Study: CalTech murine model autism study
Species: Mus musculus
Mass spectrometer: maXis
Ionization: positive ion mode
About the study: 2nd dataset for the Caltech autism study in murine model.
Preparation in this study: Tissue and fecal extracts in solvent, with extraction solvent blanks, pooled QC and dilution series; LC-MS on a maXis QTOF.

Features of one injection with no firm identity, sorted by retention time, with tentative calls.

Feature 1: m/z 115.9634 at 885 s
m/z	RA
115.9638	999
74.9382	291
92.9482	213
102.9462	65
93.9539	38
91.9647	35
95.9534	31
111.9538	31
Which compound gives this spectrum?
Reads as inorganic or metal-containing ion. A better scan would help confirm this.

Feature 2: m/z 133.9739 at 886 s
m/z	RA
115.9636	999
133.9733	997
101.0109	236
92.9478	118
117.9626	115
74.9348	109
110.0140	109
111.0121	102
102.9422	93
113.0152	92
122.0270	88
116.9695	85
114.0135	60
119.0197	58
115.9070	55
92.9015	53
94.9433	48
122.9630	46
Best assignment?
Reads as inorganic or metal-containing ion. A better scan would help confirm this.

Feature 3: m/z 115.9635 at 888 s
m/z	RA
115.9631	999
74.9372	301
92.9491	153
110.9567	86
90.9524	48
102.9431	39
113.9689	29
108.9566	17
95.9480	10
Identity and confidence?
Reads as inorganic or metal-containing ion.

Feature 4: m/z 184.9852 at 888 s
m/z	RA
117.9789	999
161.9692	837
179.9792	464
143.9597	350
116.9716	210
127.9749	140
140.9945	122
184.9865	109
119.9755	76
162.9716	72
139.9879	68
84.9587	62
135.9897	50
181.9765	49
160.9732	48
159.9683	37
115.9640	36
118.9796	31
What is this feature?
Reads as inorganic or metal-containing ion.

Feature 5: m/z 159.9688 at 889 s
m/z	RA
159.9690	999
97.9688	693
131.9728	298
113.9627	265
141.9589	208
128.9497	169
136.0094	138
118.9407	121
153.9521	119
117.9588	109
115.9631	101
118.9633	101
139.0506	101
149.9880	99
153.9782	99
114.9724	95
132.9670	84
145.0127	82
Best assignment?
Ion formula probably C4H2NO4S+. A better scan would help confirm this.

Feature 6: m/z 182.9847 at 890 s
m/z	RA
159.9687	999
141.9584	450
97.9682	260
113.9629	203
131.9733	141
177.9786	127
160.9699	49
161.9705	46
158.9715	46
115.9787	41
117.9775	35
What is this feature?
Reads as inorganic or metal-containing ion.

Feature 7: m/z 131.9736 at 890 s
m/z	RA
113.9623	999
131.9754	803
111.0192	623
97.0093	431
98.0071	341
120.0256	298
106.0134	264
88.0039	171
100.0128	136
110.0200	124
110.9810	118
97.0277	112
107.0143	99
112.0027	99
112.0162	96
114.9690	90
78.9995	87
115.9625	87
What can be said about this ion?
Likely iron adduct ion: FeC2H6NO2+. A better scan would help confirm this.

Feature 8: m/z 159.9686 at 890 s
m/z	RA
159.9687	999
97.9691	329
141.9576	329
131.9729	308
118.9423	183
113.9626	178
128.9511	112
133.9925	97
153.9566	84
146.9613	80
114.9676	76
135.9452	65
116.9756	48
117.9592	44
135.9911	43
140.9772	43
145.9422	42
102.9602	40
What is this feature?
Reads as inorganic or metal-containing ion.

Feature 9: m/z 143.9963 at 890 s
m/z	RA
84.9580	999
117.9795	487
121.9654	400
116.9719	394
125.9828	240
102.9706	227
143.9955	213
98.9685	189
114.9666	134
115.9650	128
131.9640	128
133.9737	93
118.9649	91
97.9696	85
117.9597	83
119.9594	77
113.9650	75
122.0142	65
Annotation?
Reads as inorganic or metal-containing ion.

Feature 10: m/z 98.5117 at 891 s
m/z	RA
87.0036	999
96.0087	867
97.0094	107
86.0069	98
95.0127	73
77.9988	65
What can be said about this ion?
Not annotated.

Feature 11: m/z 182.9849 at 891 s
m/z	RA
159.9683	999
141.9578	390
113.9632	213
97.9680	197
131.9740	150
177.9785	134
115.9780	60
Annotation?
Reads as inorganic or metal-containing ion.

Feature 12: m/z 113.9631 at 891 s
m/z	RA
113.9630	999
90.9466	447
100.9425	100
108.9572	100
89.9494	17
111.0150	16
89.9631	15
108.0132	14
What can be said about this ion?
Reads as inorganic or metal-containing ion.

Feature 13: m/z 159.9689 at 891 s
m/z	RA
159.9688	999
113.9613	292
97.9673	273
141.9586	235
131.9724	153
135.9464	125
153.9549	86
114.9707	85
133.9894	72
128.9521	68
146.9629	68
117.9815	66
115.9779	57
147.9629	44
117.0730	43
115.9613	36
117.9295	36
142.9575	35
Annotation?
Reads as inorganic or metal-containing ion.

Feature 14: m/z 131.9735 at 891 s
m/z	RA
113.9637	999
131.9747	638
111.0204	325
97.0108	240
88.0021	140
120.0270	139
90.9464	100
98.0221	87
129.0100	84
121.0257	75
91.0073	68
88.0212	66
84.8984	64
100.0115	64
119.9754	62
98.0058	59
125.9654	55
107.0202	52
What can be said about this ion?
Likely iron adduct ion: FeC2H6NO2+. A better scan would help confirm this.

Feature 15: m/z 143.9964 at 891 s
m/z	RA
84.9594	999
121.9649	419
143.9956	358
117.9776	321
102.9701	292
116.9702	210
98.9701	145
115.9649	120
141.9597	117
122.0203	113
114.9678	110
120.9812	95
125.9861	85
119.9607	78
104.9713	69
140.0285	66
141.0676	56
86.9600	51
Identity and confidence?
Reads as inorganic or metal-containing ion.

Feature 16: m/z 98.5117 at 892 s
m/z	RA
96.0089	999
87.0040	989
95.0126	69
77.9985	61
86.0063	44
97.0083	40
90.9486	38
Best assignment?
Not annotated.

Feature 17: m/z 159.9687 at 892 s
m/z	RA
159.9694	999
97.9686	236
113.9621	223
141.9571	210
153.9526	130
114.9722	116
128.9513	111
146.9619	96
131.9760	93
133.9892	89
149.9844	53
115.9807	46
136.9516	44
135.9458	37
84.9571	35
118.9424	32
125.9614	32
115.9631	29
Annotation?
Reads as inorganic or metal-containing ion.

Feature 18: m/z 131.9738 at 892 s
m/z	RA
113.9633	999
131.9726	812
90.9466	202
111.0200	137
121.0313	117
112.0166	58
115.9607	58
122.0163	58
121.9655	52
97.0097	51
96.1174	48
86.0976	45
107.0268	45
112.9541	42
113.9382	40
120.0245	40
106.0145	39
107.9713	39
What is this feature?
Reads as inorganic or metal-containing ion.

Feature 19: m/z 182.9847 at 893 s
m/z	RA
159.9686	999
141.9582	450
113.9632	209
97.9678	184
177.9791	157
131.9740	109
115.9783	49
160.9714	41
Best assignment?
Reads as inorganic or metal-containing ion.

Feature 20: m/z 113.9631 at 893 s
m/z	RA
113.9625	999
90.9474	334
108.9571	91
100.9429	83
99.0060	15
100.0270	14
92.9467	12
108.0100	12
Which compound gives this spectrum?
Reads as inorganic or metal-containing ion.

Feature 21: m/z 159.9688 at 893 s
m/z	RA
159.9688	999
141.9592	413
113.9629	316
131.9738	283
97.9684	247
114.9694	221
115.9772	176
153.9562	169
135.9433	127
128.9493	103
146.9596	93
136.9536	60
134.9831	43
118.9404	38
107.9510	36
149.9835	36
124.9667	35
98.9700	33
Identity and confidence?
Reads as inorganic or metal-containing ion.

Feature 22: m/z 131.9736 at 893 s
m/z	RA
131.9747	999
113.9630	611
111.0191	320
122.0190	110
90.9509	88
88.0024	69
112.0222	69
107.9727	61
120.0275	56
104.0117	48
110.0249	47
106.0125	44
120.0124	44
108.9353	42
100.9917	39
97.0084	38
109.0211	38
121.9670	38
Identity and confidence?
Likely iron adduct ion: FeC2H6NO2+. A better scan would help confirm this.

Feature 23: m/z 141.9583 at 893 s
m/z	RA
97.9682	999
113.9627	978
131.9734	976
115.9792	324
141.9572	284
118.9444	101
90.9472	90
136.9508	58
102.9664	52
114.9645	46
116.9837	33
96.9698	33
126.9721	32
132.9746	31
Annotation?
Reads as inorganic or metal-containing ion.

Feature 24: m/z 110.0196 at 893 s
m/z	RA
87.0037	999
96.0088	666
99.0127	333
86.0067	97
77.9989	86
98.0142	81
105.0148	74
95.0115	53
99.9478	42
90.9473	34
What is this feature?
Likely magnesium adduct ion: MgC2H7O2Na+.

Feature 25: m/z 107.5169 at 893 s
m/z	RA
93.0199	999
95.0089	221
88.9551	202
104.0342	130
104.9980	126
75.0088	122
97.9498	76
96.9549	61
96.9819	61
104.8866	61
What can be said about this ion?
Unknown.
